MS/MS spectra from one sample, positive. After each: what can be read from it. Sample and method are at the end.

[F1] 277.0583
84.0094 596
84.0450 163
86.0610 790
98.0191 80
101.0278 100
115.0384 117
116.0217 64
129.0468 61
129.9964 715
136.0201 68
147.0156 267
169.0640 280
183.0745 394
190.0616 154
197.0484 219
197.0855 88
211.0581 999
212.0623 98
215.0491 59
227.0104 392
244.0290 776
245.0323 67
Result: Neutral losses: C6H8O6 to 101.0278. Low-mass fragments fit 86.0610 C4H8NO+, 84.0450 C4H6NO+, 84.0094 C3H2NO2+. No confident formula. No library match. RT 2.3 min.

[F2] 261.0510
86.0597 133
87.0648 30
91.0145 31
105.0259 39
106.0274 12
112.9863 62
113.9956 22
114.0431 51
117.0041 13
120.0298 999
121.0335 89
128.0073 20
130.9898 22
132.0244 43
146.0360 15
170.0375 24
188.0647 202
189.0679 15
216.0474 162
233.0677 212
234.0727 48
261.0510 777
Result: Neutral losses: C2H8NO4P to 120.0298. Low-mass fragments fit 86.0597 C4H8NO+. No confident formula. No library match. RT 2.8 min.

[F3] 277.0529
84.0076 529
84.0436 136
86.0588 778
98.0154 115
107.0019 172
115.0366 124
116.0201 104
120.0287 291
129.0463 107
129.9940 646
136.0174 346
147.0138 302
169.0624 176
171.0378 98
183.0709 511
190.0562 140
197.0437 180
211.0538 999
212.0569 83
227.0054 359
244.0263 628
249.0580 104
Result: Neutral losses: CO to 249.0580. Low-mass fragments fit 171.0378 C6H7N2O4+, 86.0588 C4H8NO+, 84.0076 C3H2NO2+. No confident formula. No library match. RT 2.4 min.

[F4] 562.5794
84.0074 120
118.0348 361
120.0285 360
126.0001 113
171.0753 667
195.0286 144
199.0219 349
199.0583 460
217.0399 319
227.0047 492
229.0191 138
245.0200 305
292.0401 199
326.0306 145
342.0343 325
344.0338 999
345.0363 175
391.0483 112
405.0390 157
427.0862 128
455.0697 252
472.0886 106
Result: Low-mass fragments fit 84.0074 C3H2NO2+. No confident formula. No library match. RT 2.8 min.

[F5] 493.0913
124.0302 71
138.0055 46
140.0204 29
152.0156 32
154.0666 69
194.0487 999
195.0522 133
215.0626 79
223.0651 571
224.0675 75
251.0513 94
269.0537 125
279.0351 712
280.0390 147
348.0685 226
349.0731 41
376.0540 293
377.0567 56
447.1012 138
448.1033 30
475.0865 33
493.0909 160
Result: Candidate ion formulas, none certain: C21H21N2O10S+ 0.09. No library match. RT 3.0 min.

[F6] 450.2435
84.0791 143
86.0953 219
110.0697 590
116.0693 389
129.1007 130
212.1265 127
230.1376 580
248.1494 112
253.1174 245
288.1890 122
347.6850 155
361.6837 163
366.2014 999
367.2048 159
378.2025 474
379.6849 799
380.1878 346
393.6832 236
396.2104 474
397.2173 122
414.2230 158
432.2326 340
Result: Neutral losses: H2O to 432.2326, 2 H2O to 414.2230, 3 H2O to 396.2104, C6H10O5 to 288.1890. Best ion formula, uncertain: C19H36N3O9+. Estimated probability 0.60. RT 2.0 min.
Possible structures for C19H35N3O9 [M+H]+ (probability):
6% CC(C)CC(NCC(=O)C(O)C(O)C(O)CO)C(=O)NCC(=O)NC(C(=O)O)C(C)C (in silico)
4% CCC(C)C(NCC(=O)C(O)C(O)C(O)CO)C(=O)NCC(=O)NC(C(=O)O)C(C)C (in silico)
90% none of these

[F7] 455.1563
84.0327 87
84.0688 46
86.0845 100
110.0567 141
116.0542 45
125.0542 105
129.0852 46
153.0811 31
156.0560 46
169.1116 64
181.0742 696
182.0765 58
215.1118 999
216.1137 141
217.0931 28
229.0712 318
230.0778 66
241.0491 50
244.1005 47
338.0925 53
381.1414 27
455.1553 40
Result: Candidate ion formulas, none certain: C22H23N4O7+ 0.09. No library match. RT 2.1 min.

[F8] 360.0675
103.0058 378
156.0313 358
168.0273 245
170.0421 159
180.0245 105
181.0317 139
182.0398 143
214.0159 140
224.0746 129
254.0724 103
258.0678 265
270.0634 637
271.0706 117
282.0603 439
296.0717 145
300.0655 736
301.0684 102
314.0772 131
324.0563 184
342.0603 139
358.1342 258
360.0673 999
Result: Candidate ion formulas, none certain: C13H18N3O5S2+ 0.34. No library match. RT 3.2 min.

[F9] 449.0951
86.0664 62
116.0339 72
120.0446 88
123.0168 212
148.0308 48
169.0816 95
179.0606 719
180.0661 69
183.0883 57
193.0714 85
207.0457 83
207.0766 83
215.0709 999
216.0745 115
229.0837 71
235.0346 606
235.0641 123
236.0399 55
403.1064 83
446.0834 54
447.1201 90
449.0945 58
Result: Low-mass fragments fit 116.0339 C4H6NO3+. Candidate ion formulas, none certain: C19H21N4O5S2+ 0.09. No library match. RT 3.2 min.

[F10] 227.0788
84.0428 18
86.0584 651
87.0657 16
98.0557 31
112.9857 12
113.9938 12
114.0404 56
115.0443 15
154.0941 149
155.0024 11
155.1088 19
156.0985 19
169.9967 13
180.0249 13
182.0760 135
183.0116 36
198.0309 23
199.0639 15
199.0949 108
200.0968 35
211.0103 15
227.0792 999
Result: Neutral losses: C2H8NO4P to 86.0584. Low-mass fragments fit 86.0584 C4H8NO+. No confident formula. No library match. RT 2.8 min.

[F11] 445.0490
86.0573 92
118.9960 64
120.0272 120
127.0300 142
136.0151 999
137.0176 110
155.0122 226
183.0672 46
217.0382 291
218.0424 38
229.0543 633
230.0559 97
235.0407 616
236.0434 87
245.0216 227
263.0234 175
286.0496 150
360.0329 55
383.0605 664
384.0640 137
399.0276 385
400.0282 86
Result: Candidate ion formulas, none certain: C15H17N4O8S2+ 0.10. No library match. RT 2.8 min.

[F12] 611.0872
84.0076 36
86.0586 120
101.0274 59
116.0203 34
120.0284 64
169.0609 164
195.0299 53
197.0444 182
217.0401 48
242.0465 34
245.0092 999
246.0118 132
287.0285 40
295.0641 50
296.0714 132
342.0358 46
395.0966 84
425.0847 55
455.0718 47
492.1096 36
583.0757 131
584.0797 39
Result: Low-mass fragments fit 86.0586 C4H8NO+. Candidate ion formulas, none certain: C17H29N2O18P2+ 0.08. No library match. RT 2.8 min.

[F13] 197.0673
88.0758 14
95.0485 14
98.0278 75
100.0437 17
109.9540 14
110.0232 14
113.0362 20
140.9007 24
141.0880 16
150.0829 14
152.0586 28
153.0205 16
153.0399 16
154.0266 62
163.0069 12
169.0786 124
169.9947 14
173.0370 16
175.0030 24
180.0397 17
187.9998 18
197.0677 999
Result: Neutral losses: NH3 to 180.0397. Low-mass fragments fit 88.0758 C4H10NO+. No confident formula. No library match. RT 3.2 min.

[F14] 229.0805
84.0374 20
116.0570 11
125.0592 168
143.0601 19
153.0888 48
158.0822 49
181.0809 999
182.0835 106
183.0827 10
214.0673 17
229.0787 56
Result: Candidate ion formulas, none certain: C9H13N2O5+ 0.16. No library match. RT 2.1 min.

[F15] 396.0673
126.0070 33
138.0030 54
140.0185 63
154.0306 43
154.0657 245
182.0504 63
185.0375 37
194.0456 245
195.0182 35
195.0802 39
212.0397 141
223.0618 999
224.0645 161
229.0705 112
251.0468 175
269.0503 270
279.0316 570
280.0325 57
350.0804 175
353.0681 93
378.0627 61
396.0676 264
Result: Candidate ion formulas, none certain: C16H15FN3O6S+ 0.19. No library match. RT 3.0 min.

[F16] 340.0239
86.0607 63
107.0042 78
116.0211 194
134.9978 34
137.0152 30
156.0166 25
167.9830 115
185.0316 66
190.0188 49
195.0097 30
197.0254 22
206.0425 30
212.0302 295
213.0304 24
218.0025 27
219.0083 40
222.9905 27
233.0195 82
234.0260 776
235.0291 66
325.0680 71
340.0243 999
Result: Low-mass fragments fit 86.0607 C4H8NO+. Candidate ion formulas, none certain: C12H10N3O7S+ 0.38. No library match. RT 2.8 min.

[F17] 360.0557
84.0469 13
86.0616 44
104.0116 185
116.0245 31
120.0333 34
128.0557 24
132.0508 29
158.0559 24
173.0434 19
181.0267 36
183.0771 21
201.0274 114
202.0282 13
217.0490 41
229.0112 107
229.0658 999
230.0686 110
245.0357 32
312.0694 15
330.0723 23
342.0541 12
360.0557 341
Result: No confident formula. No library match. RT 2.3 min.

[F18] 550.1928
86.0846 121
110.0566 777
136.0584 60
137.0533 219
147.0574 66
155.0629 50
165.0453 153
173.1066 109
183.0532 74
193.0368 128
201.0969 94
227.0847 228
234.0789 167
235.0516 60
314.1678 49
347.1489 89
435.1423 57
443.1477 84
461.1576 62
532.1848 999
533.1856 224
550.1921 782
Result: No confident formula. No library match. RT 2.1 min.

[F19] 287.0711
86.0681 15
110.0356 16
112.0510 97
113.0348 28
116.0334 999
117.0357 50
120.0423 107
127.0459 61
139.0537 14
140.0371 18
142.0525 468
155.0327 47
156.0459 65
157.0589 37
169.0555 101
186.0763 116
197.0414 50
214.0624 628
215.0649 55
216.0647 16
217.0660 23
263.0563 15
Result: Low-mass fragments fit 116.0334 C4H6NO3+. Candidate ion formulas, none certain: C11H15N2O5S+ 0.12. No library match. RT 2.3 min.

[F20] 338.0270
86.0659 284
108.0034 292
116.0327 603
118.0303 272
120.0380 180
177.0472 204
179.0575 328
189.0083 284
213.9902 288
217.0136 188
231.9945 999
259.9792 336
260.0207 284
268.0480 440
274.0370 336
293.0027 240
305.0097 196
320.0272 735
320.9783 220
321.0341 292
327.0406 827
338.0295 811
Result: Neutral losses: CH3NO to 293.0027, C6H6 to 259.9792. Low-mass fragments fit 116.0327 C4H6NO3+. No confident formula. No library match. RT 3.1 min.

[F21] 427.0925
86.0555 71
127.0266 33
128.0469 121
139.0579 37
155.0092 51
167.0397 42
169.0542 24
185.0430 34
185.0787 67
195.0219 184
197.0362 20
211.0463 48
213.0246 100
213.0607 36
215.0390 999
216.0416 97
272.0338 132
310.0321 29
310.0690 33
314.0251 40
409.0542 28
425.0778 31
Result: Candidate ion formulas, none certain: C16H19N4O8S+ 0.14. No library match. RT 2.4 min.

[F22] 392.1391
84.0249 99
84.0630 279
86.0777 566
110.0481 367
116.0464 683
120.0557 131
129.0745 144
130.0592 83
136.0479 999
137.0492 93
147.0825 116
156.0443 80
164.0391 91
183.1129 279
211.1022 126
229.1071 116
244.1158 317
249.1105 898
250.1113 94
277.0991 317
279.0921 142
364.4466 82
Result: No confident formula. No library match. RT 2.2 min.

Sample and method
Species: Escherichia coli
Acquired on: maXis 4G
Preparation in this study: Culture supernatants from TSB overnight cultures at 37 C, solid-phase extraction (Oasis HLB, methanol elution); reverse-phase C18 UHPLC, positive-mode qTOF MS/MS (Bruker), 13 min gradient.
Material: culture supernatant
Medium: tryptic soy broth
Extract: solid-phase extraction, methanol eluate
Study: AMG Bloom Attack
MassIVE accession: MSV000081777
